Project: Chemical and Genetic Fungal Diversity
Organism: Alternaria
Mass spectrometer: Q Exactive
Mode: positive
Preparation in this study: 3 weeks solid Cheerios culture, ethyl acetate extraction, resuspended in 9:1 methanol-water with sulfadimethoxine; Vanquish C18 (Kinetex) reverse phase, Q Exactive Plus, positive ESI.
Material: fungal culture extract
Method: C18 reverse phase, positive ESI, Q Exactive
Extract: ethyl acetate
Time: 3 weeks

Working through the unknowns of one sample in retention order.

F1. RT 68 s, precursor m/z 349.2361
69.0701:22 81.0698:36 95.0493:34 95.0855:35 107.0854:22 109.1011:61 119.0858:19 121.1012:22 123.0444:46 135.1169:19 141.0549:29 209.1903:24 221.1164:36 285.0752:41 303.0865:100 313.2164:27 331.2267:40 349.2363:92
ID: Composition C21H33O4+; not identified further.
Fragment ions: 69.0701 C5H9+; 81.0698 C6H9+; 95.0493 C6H7O+; 95.0855 C7H11+; 107.0854 C8H11+; 109.1011 C8H13+; 119.0858 C9H11+; 123.0444 C7H7O2+; 135.1169 C10H15+; 141.0549 C7H9O3+; 209.1903 C14H25O+ (C7H8O3 lost); 221.1164 C13H17O3+ (C8H16O lost); 313.2164 C21H29O2+ (2 H2O lost); 331.2267 C21H31O3+ (H2O lost); 349.2363 C21H33O4+ (precursor)

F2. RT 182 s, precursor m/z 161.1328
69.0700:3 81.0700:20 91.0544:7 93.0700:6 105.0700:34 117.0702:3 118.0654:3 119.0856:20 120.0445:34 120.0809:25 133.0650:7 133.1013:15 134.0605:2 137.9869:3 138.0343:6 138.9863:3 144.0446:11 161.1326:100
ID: Possibly a dimer of the ion at 81.0700. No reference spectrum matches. No formula scored well. Neutral losses: C2H4 to 133.1013, C3H6 to 119.0856, C4H8 to 105.0700, C5H8 to 93.0700. Fragments with one fitting formula: 133.1013 C10H13+, 119.0856 C9H11+, 117.0702 C9H9+, 105.0700 C8H9+, 93.0700 C7H9+, 91.0544 C7H7+, 81.0700 C6H9+, 69.0700 C5H9+. Possible markers: 91.0544 (benzyl or tropylium).

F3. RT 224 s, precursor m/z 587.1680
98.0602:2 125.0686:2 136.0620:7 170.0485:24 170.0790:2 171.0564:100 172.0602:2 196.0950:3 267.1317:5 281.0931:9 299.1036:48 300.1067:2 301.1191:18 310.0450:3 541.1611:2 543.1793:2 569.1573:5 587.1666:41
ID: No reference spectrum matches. No formula scored well. Fragments with one fitting formula: 136.0620 C5H6N5+.

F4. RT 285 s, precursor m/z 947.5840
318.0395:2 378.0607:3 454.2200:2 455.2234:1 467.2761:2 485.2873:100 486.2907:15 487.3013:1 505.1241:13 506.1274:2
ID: Tentative composition C54H84NaO12+. Another ion of the same compound would help confirm this.
Fragment ions: 485.2873 C27H42NaO6+

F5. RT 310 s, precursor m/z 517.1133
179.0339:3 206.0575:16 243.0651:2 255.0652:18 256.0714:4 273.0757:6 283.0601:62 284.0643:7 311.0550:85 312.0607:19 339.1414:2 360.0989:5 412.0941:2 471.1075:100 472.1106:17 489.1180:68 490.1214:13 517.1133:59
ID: Likely formula C28H20O10 ([M+H]+, ion C28H21O10+).
Fragment ions: 206.0575 C11H10O4+•; 255.0652 C15H11O4+; 273.0757 C15H13O5+; 283.0601 C16H11O5+; 311.0550 C17H11O6+; 471.1075 C27H19O8+ (CH2O2 lost); 489.1180 C27H21O9+ (CO lost); 517.1133 C28H21O10+ (precursor)

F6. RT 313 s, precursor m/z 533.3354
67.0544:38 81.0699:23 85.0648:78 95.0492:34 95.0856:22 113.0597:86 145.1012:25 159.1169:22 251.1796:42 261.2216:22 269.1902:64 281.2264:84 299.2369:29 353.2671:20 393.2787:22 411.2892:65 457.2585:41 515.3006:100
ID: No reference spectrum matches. Candidate ion formulas, none certain: C26H50N2O7P+ 0.14. Fragments with one fitting formula: 159.1169 C12H15+, 145.1012 C11H13+, 113.0597 C6H9O2+, 95.0856 C7H11+, 95.0492 C6H7O+, 85.0648 C5H9O+, 81.0699 C6H9+, 67.0544 C5H7+.

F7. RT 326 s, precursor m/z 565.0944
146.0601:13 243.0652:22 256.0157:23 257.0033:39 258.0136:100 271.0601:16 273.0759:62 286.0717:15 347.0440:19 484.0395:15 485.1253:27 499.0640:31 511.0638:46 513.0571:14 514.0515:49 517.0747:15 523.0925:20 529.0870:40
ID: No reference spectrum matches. No formula scored well. Neutral losses: 3 H2O to 511.0638.

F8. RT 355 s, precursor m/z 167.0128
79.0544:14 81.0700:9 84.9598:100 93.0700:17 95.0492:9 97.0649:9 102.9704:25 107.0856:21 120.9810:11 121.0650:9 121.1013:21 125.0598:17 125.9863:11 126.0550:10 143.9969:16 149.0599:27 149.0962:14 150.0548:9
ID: Tentative composition C11H3O2+. Possibly formed in the source. Much of the strong signal is not assigned to this ion.

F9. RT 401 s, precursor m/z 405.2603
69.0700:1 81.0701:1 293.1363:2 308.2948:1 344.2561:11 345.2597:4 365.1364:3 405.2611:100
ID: Tentative composition C22H38NaO5+. Another ion of the same compound would help confirm this.
Fragment ions: 69.0700 C5H9+; 81.0701 C6H9+; 293.1363 C14H22NaO5+ (C8H16 lost); 405.2611 C22H38NaO5+ (precursor)

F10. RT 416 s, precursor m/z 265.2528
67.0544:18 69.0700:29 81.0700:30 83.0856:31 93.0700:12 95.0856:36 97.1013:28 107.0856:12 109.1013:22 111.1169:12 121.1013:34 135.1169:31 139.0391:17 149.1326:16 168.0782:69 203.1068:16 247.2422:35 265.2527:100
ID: Composition C18H33O+; not identified further.
Fragment ions: 67.0544 C5H7+ (C13H26O lost); 69.0700 C5H9+ (C13H24O lost); 81.0700 C6H9+ (C12H24O lost); 83.0856 C6H11+ (C12H22O lost); 93.0700 C7H9+ (C11H24O lost); 95.0856 C7H11+ (C11H22O lost); 97.1013 C7H13+ (C11H20O lost); 107.0856 C8H11+ (C10H22O lost); 109.1013 C8H13+ (C10H20O lost); 111.1169 C8H15+ (C10H18O lost); 135.1169 C10H15+ (C8H18O lost); 149.1326 C11H17+ (C7H16O lost); 247.2422 C18H31+ (H2O lost); 265.2527 C18H33O+ (precursor)

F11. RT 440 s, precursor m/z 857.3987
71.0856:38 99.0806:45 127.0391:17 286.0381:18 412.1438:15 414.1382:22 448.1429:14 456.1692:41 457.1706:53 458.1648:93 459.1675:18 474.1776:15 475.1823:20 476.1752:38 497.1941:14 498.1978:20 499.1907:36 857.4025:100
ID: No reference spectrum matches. No formula scored well. Fragments with one fitting formula: 127.0391 C6H7O3+, 99.0806 C6H11O+, 71.0856 C5H11+.

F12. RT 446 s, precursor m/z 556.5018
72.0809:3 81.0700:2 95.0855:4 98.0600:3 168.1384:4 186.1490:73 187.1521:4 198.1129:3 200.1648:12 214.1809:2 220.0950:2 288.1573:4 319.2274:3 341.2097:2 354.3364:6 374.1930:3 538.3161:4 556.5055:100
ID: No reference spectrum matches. No formula scored well. Fragments with one fitting formula: 168.1384 C10H18NO+, 95.0855 C7H11+.

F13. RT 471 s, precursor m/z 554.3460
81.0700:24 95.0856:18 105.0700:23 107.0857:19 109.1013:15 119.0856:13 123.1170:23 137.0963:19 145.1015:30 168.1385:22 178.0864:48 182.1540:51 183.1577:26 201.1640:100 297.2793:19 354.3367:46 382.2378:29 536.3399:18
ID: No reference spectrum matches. Candidate ion formulas, none certain: C26H53NO9P+ 0.47. Fragments with one fitting formula: 168.1385 C10H18NO+, 145.1015 C11H13+, 137.0963 C9H13O+, 123.1170 C9H15+, 119.0856 C9H11+, 109.1013 C8H13+, 107.0857 C8H11+, 105.0700 C8H9+, 95.0856 C7H11+, 81.0700 C6H9+.

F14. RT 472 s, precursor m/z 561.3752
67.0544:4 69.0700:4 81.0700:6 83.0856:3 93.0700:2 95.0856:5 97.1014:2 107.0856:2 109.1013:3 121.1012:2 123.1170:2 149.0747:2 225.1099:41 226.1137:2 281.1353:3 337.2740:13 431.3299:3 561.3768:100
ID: Tentative composition C31H54NaO7+.
Fragment ions: 67.0544 C5H7+; 69.0700 C5H9+; 81.0700 C6H9+; 83.0856 C6H11+; 93.0700 C7H9+; 95.0856 C7H11+; 97.1014 C7H13+; 107.0856 C8H11+; 109.1013 C8H13+; 123.1170 C9H15+; 225.1099 C10H18NaO4+; 281.1353 C13H22NaO5+; 337.2740 C21H37O3+; 561.3768 C31H54NaO7+ (precursor)

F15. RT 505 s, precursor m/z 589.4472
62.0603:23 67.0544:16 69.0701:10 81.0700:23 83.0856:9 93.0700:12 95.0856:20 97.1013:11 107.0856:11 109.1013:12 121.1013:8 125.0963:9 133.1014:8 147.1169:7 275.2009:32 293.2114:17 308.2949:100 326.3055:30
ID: Composition C36H61O6+; not identified further. This scan alone may not settle the call.
Fragment ions: 67.0544 C5H7+; 69.0701 C5H9+; 81.0700 C6H9+; 83.0856 C6H11+; 93.0700 C7H9+; 95.0856 C7H11+; 97.1013 C7H13+; 107.0856 C8H11+; 109.1013 C8H13+; 125.0963 C8H13O+; 133.1014 C10H13+; 147.1169 C11H15+; 275.2009 C18H27O2+; 293.2114 C18H29O3+

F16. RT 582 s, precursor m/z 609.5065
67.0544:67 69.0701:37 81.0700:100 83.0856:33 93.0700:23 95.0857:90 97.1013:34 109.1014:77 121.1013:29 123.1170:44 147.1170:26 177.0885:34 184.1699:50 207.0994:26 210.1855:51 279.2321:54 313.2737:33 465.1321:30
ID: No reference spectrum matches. No formula scored well. Fragments with one fitting formula: 147.1170 C11H15+, 123.1170 C9H15+, 109.1014 C8H13+, 97.1013 C7H13+, 95.0857 C7H11+, 93.0700 C7H9+, 83.0856 C6H11+, 81.0700 C6H9+, 69.0701 C5H9+, 67.0544 C5H7+.
